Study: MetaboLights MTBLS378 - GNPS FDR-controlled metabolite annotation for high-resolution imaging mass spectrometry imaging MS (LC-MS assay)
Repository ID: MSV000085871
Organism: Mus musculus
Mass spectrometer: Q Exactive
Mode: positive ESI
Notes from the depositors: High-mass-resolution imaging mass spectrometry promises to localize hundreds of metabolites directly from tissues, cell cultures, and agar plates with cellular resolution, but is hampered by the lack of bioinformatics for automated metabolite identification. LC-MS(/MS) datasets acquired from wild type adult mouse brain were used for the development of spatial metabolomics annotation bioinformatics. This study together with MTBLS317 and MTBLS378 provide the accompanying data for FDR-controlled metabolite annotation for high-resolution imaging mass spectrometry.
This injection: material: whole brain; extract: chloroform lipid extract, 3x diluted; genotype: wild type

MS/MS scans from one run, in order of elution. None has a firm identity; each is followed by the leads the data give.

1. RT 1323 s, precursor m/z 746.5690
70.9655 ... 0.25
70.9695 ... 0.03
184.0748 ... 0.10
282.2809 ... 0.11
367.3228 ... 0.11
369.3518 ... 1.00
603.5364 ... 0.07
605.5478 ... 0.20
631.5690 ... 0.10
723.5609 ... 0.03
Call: Ion formula probably C41H81NO8P+.
Annotated peaks: 282.2809 = C18H36NO+; 367.3228 = C23H43O3+; 369.3518 = C27H45+; 603.5364 = C39H71O4+; 605.5478 = C39H73O4+

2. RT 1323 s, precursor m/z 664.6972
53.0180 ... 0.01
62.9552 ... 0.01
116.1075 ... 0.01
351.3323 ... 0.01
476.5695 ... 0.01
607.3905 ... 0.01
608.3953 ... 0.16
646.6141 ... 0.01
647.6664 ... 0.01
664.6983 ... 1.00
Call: Ion formula probably C44H90NO2+. A better scan would help confirm this.

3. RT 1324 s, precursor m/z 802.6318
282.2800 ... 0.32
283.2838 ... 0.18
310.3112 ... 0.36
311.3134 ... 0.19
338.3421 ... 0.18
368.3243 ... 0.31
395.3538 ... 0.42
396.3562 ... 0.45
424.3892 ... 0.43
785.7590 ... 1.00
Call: Ion formula probably C45H89NO8P+. Likely class: Glycerophospholipids.
Ranked candidates for C45H88NO8P [M+H]+: CCCCCCCCC=CCCCCCCCCCCCC(=O)OCC(O)COP(=O)(O)OCCNC(=O)CCCCCCCCCCCCCCCCC: 0.09; CCCCCCCCC=CCCCCCCCCCC(=O)OCC(O)COP(=O)(O)OCCNC(=O)CCCCCCCCCCCCCCCCCCC: 0.05; CCCCCCCCCCCCCCC=COCC(COP(=O)(O)OCCNC(=O)CCCCCCCCCCCCCCC)OC(=O)CCCCCCC: 0.04; CCCCCCCCCCCCCCCCC=COCC(COP(=O)(O)OCCNC(=O)CCCCCCCCCCCCCCC)OC(=O)CCCCC: 0.03; CCCCCCCCCCCCC=COCC(COP(=O)(O)OCCNC(=O)CCCCCCCCCCCCCCCCC)OC(=O)CCCCCCC: 0.03; none of these: 0.76
Annotated peaks: 282.2800 = C18H36NO+; 310.3112 = C20H40NO+; 338.3421 = C22H44NO+; 395.3538 = C25H47O3+

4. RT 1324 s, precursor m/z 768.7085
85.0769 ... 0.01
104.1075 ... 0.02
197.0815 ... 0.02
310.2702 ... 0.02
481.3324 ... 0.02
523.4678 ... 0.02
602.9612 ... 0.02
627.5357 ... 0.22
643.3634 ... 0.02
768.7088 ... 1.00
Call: Ion formula probably C47H94NO6+.

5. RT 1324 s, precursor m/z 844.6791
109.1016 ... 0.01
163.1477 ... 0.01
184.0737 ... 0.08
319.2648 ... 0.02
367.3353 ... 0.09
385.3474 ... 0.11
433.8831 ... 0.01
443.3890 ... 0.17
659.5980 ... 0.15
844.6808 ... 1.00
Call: C48H95NO8P+; most likely C48H94NO8P as [M+H]+. No structure assigned.
Annotated peaks: 109.1016 = C8H13+; 163.1477 = C12H19+; 184.0737 = C5H15NO4P+; 319.2648 = C21H35O2+; 367.3353 = C27H43+; 385.3474 = C27H45O+; 443.3890 = C30H51O2+; 659.5980 = C43H79O4+; 844.6808 = precursor

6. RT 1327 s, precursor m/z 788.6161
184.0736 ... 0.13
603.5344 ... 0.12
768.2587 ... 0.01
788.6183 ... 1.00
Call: C44H87NO8P+; most likely C44H86NO8P as [M+H]+. No structure assigned.
Annotated peaks: 184.0736 = C5H15NO4P+; 603.5344 = C39H71O4+; 788.6183 = precursor

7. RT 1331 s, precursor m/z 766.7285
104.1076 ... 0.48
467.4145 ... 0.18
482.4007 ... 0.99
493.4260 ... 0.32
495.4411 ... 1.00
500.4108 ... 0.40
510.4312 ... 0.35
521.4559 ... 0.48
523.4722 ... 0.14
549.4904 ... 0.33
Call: Ion formula probably C48H96NO5+.
Annotated peaks: 467.4145 = C29H55O4+; 495.4411 = C31H59O4+; 523.4722 = C33H63O4+

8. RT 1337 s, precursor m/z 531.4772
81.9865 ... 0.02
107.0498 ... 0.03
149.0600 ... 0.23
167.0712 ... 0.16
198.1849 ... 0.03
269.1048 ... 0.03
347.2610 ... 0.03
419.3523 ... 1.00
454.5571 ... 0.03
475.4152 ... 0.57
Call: [M+H]+ of C35H62O3; probably Irganox 1076, CCCCCCCCCCCCCCCCCCOC(=O)CCc1cc(C(C)(C)C)c(O)c(C(C)(C)C)c1 or a near isomer.
Ranked candidates for C35H62O3 [M+H]+: Irganox 1076, CCCCCCCCCCCCCCCCCCOC(=O)CCc1cc(C(C)(C)C)c(O)c(C(C)(C)C)c1: 0.47; none of these: 0.53
Annotated peaks: 149.0600 = C9H9O2+; 167.0712 = C9H11O3+; 419.3523 = C27H47O3+; 475.4152 = C31H55O3+ (C4H8 lost)

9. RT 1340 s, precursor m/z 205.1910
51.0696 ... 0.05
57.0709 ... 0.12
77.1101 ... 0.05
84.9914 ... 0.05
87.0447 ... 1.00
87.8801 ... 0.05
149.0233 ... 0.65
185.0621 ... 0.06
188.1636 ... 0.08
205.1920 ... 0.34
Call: By mass alone: 57.0709 C4H9+. Formula: undetermined. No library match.

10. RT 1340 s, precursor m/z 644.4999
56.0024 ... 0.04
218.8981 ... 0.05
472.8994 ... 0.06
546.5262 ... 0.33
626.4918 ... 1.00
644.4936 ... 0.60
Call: Neutral losses: H2O to 626.4918, H3PO4 to 546.5262. Tentative formulas, best first: C36H71NO6P+, score 0.84. The first would be C36H70NO6P as [M+H]+. Assuming C36H71NO6P+: assigned ions: 626.4918 C36H69NO5P+, 546.5262 C36H68NO2+. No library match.

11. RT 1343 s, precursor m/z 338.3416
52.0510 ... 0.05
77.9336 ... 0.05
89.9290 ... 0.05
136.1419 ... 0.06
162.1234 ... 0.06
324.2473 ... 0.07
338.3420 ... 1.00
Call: Ion formula probably C22H44NO+. May be an in-source fragment.

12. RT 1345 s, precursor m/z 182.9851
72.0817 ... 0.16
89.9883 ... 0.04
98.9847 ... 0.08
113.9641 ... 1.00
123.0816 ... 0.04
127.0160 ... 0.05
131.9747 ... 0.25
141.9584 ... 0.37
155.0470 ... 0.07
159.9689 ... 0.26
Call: Probably not a sample metabolite as such: iron adduct ion, FeC5H7N2O2+. A better scan would help confirm this.

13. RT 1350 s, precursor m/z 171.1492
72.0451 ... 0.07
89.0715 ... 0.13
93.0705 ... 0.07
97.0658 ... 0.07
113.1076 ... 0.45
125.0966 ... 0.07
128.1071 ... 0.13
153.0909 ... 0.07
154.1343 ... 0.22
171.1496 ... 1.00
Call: C9H19N2O+; most likely C9H18N2O as [M+H]+. No structure assigned.
Annotated peaks: 72.0451 = C3H6NO+ (C6H13N lost); 89.0715 = C3H9N2O+ (C6H10 lost); 93.0705 = C7H9+ (C2H10N2O lost); 97.0658 = C6H9O+ (C3H10N2 lost); 113.1076 = C6H13N2+ (C3H6O lost); 125.0966 = C8H13O+ (CH6N2 lost); 128.1071 = C7H14NO+ (C2H5N lost); 171.1496 = precursor

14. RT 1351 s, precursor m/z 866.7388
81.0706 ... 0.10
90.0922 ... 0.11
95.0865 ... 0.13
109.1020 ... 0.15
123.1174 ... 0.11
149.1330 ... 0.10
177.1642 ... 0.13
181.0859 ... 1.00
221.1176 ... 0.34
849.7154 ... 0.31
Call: Neutral losses: NH3 to 849.7154. By mass alone: 149.1330 C11H17+, 123.1174 C9H15+, 109.1020 C8H13+, 95.0865 C7H11+, 90.0922 C4H12NO+, 81.0706 C6H9+. Formula: undetermined. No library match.

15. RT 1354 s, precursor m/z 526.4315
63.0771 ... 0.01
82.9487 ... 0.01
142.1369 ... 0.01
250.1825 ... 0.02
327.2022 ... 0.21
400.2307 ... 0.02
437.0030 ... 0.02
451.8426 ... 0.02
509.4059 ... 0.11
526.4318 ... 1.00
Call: C27H60NO8+; most likely C27H56O8 as [M+NH4]+. No structure assigned. Likely class: Organooxygen compounds. A better scan would help confirm this.
Annotated peaks: 250.1825 = C15H24NO2+; 327.2022 = C14H31O8+; 509.4059 = C27H57O8+ (NH3 lost); 526.4318 = precursor
